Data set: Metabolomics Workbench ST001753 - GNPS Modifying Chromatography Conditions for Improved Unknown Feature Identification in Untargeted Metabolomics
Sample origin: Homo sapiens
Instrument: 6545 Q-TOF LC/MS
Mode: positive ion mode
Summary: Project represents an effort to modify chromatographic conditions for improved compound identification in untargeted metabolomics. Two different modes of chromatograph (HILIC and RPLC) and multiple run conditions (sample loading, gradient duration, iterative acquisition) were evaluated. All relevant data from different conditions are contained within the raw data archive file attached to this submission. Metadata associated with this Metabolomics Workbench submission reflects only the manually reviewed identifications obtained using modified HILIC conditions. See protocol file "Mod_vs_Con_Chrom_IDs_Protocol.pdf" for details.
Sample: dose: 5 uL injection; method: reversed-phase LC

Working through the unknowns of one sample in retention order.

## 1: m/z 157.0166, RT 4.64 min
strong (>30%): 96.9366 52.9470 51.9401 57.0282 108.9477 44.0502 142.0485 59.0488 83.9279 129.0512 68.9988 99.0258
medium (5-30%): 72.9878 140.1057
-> By mass alone: 59.0488 C3H7O+. No formula scored well. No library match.

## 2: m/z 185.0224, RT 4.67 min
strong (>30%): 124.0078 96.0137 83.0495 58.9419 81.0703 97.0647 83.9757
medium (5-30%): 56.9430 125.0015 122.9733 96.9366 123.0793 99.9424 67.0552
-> Neutral losses: C2H4O2 to 125.0015. No formula scored well. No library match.

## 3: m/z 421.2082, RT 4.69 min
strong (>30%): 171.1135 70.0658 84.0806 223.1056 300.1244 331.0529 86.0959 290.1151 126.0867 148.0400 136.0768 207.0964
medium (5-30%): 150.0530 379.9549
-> By mass alone: 86.0959 C5H12N+, 84.0806 C5H10N+, 70.0658 C4H8N+. No formula scored well. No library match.

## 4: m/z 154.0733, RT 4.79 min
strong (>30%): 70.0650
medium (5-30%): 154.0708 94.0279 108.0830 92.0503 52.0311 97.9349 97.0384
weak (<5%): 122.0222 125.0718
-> By mass alone: 92.0503 C6H6N+. No formula scored well. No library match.

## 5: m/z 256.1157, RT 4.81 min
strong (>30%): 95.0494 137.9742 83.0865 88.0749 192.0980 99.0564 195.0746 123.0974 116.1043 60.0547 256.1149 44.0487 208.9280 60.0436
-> Neutral losses: CH2O2 + H2O to 192.0980. By mass alone: 88.0749 C4H10NO+, 83.0865 C6H11+, 60.0436 C2H6NO+, 44.0487 C2H6N+. No formula scored well. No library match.

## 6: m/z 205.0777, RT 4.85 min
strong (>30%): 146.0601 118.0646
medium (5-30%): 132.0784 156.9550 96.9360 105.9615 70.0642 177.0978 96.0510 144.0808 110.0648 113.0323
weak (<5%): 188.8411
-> By mass alone: 144.0808 C10H10N+, 118.0646 C8H8N+. No formula scored well. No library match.

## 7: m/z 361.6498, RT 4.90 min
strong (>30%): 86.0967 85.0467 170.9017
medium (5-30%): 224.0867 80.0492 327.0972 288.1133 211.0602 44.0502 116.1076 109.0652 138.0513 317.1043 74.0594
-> By mass alone: 116.1076 C6H14NO+, 109.0652 C7H9O+, 86.0967 C5H12N+, 80.0492 C5H6N+, 74.0594 C3H8NO+, 44.0502 C2H6N+. No formula scored well. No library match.

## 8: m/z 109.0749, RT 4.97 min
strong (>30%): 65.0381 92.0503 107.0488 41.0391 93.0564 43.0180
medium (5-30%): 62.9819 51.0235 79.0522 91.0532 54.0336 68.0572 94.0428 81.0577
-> By mass alone: 92.0503 C6H6N+, 65.0381 C5H5+, 54.0336 C3H4N+, 51.0235 C4H3+, 41.0391 C3H5+. No formula scored well. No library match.
